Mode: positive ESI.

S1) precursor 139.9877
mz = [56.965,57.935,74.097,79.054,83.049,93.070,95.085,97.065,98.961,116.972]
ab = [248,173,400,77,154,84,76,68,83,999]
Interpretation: Formula: undetermined. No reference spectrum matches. RT 4.9 min.

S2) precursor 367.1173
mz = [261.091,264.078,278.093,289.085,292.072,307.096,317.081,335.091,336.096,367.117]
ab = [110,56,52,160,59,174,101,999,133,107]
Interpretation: Likely formula C21H18O6 ([M+H]+, ion C21H19O6+). Confidence 0.79. RT 5.0 min.
Peak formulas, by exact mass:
- 261.091 = C18H13O2+
- 289.085 = C19H13O3+
- 307.096 = C19H15O4+
- 317.081 = C20H13O4+
- 335.091 = C20H15O5+
- 367.117 = C21H19O6+ (precursor)

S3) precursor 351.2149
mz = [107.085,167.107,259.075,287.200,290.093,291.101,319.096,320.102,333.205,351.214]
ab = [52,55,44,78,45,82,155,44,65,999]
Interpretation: Ion formula probably C18H32NaO5+. The call may need more than this one scan. RT 5.0 min.

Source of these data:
Mass spectrometer: Q Exactive
Study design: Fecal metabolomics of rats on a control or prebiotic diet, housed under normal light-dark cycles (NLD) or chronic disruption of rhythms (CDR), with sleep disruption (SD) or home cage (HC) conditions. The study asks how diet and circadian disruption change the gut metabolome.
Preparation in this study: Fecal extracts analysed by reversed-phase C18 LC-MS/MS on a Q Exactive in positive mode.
Run type: medium control
Project: ONR Primary - Rat - fecal
